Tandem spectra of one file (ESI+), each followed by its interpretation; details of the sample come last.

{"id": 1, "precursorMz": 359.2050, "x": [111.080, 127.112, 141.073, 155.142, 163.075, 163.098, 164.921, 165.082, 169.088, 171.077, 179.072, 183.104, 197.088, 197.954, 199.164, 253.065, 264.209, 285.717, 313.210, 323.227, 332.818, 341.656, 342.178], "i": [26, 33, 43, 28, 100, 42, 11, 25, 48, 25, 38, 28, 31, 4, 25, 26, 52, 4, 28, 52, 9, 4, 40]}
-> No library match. Formula: undetermined. Mass differences fit NH3 to 342.178, HCl to 323.227. RT = 4.4 min

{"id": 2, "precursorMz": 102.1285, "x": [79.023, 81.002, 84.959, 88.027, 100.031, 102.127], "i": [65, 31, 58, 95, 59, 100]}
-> Ion formula probably C6H16N+. A better scan would help confirm this. Much of the strong signal is not assigned to this ion. RT = 1.1 min

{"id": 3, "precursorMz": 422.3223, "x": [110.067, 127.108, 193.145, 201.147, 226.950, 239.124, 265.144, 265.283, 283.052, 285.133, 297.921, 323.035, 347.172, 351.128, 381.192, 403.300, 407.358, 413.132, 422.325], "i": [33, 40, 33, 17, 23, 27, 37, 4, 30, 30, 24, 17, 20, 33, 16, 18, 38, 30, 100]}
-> Ion formula probably C23H45NNaO4+. Another ion of the same compound would help confirm this. Much of the strong signal is not assigned to this ion. RT = 5.9 min

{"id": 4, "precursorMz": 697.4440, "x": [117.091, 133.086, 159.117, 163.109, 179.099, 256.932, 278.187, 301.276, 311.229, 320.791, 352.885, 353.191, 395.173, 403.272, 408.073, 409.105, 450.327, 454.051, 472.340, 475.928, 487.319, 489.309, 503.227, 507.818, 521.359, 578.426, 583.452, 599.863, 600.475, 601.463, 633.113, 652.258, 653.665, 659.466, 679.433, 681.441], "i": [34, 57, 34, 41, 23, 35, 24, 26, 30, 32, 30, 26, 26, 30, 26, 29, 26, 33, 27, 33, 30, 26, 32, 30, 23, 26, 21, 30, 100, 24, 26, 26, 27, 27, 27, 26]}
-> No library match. Formula: undetermined. Mass differences fit H2O to 679.433. Fragments with one fitting formula: 159.117 C12H15+. RT = 6.5 min

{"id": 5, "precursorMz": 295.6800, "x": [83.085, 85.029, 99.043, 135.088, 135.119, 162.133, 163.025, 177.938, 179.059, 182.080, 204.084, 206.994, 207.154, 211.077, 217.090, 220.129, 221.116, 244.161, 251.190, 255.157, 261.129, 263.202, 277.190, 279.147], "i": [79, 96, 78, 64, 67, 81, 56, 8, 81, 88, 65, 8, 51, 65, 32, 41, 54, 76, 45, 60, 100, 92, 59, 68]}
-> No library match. Formula: undetermined. Fragments with one fitting formula: 85.029 C4H5O2+, 83.085 C6H11+. RT = 3.5 min

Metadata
Organism: Homo sapiens
Instrument: maXis
Study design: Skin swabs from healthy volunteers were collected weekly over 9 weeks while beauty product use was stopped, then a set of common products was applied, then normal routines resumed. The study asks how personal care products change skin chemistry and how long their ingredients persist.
Clinical group: healthy
Treatment: personal products resumed
Method: C18 positive ESI, maXis Q-TOF
Material: skin swab, Armpit
Time: week 9
Dataset: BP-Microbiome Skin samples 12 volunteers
